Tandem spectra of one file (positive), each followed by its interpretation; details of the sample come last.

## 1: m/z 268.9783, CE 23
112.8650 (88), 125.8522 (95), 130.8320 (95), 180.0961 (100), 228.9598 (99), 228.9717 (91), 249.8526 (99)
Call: Reads as inorganic or metal-containing ion. Estimated probability 0.65. It comes off at 44 s.

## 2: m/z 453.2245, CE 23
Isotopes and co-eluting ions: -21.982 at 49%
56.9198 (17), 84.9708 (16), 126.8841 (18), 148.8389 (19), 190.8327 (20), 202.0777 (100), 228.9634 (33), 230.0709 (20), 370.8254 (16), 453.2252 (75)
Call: Tentative composition C25H34NaO6+. It comes off at 46 s.

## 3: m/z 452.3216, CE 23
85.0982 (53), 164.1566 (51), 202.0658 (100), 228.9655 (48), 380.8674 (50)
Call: Tentative composition C22H46NO8+. Some main peaks are unassigned, so the spectrum may be mixed. It comes off at 69 s.

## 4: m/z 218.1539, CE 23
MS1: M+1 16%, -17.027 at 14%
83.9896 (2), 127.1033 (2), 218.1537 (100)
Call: The ion is C14H20NO+. This scan alone may not settle the call. It comes off at 121 s.

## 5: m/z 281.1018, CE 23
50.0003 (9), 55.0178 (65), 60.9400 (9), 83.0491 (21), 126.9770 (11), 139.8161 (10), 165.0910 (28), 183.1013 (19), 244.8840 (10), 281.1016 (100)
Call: Tentative composition C14H17O6+. Estimated probability 0.52. The spectrum may be mixed. It comes off at 122 s.
Peak formulas, by exact mass: 281.1016 C14H17O6+ (precursor) | 183.1013 C10H15O3+ loss of C4H2O3 | 165.0910 C10H13O2+ | 83.0491 C5H7O+ | 55.0178 C3H3O+
Chance of each structure for C14H18O7 [M+H-H2O]+: pentaerythritol triacetate, C=CC(=O)OCC(CO)(COC(=O)C=C)COC(=O)C=C (27%) | something else (73%)

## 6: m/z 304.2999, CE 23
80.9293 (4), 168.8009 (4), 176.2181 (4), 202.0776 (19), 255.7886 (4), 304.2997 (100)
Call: Tentative composition C21H38N+. It comes off at 141 s.

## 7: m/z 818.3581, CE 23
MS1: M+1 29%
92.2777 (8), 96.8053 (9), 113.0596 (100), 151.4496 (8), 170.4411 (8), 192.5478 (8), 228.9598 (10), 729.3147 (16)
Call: Tentative composition C41H56NO16+. Estimated probability 0.51. It comes off at 145 s.
Peak formulas, by exact mass: 729.3147 C41H47NO11+• | 113.0596 C6H9O2+

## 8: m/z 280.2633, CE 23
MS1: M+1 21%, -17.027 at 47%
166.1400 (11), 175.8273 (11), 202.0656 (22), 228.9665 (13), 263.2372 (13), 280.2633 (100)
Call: Tentative composition C18H34NO+. It comes off at 165 s.

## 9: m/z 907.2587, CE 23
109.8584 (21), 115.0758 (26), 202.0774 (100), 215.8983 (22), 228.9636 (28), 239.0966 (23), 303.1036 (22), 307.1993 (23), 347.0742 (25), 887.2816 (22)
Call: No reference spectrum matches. Formula: undetermined. It comes off at 219 s.

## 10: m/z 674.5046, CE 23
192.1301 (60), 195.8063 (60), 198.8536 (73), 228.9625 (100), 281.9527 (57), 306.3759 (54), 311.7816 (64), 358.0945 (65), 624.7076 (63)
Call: Reads as inorganic or metal-containing ion. Estimated probability 0.65. It comes off at 231 s.

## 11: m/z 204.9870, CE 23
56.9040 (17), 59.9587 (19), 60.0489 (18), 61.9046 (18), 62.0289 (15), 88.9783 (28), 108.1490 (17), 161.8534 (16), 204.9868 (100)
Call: Reads as inorganic or metal-containing ion. Estimated probability 0.65. The spectrum may be mixed. It comes off at 239 s.

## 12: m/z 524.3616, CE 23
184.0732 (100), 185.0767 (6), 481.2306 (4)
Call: The ion is C26H53NO7P+. The selected precursor is its M+2 isotope peak. Estimated probability 0.97. The spectrum may be mixed. It comes off at 278 s.

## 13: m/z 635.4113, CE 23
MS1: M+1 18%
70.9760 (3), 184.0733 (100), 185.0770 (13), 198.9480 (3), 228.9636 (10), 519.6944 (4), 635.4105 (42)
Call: Tentative composition C32H61NO9P+. It comes off at 290 s.

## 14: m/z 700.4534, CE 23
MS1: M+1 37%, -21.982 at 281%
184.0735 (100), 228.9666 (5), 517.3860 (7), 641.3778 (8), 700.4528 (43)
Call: Tentative composition C35H68NNaO9P+. This ion alone may not settle the call. Estimated probability 0.72. It comes off at 312 s.
Peak formulas, by exact mass: 700.4528 C35H68NNaO9P+ (precursor) | 641.3778 C32H59NaO9P+ loss of C3H9N | 517.3860 C30H54NaO5+

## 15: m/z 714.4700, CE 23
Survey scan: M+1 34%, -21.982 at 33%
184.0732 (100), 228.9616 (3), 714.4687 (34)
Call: Likely the lipid PS 32:2 (C38H70NO10P, [M+H-H2O]+). Estimated probability 0.74. It comes off at 320 s.
Peak formulas, by exact mass: 714.4687 C38H69NO9P+ (precursor) | 184.0732 C5H15NO4P+

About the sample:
Sample origin: Homo sapiens
Mass spectrometer: Thermo Orbitrap Exploris 240
Material: cultured fibroblast cells
Strain: HFF-hTERT fibroblasts
Treatment: mock infection
Time: 48 hours post infection
Sample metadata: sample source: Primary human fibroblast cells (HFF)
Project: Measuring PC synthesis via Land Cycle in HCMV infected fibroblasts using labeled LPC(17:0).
